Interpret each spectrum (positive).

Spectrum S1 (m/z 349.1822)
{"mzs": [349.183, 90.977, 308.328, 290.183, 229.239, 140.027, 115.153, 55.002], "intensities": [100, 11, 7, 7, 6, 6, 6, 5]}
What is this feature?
The ion is C14H30NaO8+. Another ion of the same compound would help confirm this. It comes off at 530 s.

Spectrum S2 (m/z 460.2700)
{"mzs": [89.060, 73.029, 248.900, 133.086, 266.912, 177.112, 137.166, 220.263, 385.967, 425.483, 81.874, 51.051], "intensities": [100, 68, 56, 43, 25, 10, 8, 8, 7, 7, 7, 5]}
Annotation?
Small ions: 89.060 C4H9O2+, 73.029 C3H5O2+. Possible markers: 89.060 (polyethylene glycol unit). Formula: undetermined. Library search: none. It comes off at 476 s.

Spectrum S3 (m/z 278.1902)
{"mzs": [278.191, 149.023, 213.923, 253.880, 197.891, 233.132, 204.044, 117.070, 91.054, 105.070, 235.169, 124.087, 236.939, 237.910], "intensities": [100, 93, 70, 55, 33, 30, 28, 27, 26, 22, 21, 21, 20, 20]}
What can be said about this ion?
The ion is C20H24N+. Some main peaks are unassigned, so the spectrum may be mixed. It comes off at 491 s.

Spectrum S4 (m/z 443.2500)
{"mzs": [73.029, 89.060, 133.086, 143.055, 87.044, 58.926, 63.081], "intensities": [100, 65, 30, 6, 6, 5, 5], "ion": ["C3H5O2+", "C4H9O2+", "C6H13O3+", "", "C4H7O2+", "", ""]}
Best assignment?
C19H39O11+; most likely C19H38O11 as [M+H]+. No structure assigned. It comes off at 494 s.
Ranked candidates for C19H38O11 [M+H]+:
  O=COCCOCCOCCOCCOCCOCCOCCOCCOCCO (in silico), p=0.17
  O=C(O)CCOCCOCCOCCOCCOCCOCCOCCOCCO, p=0.05
  not listed, p=0.78

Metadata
Species: Homo sapiens
Acquired on: Q Exactive
Run type: standard
Extract: ethanol-water (9:1)
Method: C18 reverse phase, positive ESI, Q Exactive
